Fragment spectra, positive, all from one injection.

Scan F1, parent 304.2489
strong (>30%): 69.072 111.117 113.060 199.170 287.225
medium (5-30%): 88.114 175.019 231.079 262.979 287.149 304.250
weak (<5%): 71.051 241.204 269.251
Best ion formula, uncertain: C16H34NO4+. This scan alone may not settle the call. Retention time: 1.6 min.
Ranked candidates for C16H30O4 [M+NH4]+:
- 2,2,4-Trimethyl-1,3-pentadienol diisobutyrate, CC(C)C(=O)OCC(C)(C)C(OC(=O)C(C)C)C(C)C (30%)
- something else (70%)
Assigned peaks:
- 304.250 = C16H34NO4+ precursor
- 199.170 = C12H23O2+ loss of C4H11NO2
- 113.060 = C6H9O2+ loss of C10H25NO2
- 111.117 = C8H15+ loss of C8H19NO4

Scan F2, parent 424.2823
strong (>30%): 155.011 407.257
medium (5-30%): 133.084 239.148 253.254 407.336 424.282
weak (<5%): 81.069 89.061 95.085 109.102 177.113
Precursor loses NH3 to 407.257. Candidate ion formulas, none certain: C20H43NO6P+ 0.61. Assuming C20H43NO6P+: assigned ions: 407.257 C20H40O6P+, 253.254 C17H33O+, 155.011 C3H8O5P+. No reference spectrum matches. Retention time: 1.8 min.

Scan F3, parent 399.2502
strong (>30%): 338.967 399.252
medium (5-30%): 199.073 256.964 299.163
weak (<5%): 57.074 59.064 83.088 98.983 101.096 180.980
Best ion formula, uncertain: C18H40O7P+. Retention time: 1.7 min.

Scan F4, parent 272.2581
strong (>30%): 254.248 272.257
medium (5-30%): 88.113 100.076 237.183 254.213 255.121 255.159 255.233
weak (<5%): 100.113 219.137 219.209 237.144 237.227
Precursor loses NH3 to 255.233, H2O to 254.248. Candidate ion formulas, none certain: C16H34NO2+ 0.90. If right, neutral C16H33NO2, [M+H]+. Assuming C16H34NO2+: assigned ions: 255.233 C16H31O2+, 254.248 C16H32NO+, 100.113 C6H14N+, 100.076 C5H10NO+, 88.113 C5H14N+. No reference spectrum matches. Retention time: 1.9 min.

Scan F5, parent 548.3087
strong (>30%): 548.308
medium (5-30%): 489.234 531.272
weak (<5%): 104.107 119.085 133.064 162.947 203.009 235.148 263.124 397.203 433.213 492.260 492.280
Precursor loses C3H9N to 489.234. Small ions: 104.107 C5H14NO+. No formula scored well. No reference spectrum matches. Retention time: 2.0 min.

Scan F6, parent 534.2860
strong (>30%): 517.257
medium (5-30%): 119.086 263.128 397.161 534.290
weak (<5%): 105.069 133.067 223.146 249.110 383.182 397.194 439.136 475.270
Small ions: 119.086 C9H11+. No formula scored well. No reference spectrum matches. Retention time: 1.8 min.

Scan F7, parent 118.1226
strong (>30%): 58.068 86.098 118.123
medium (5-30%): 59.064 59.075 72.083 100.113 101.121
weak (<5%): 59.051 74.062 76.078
Best ion formula, uncertain: C6H16NO+. This spectrum alone may not be enough to confirm it. Retention time: 1.8 min.

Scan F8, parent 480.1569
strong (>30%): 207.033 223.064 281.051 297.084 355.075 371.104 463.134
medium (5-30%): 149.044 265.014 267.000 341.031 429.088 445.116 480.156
Likely siloxane background ion. Retention time: 2.0 min.

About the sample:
Method: positive mode
Material: lipid standards
Run type: standard
Data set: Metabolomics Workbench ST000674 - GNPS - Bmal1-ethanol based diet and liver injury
Keywords: Metabolomics Workbench, ST000674, MS analysis
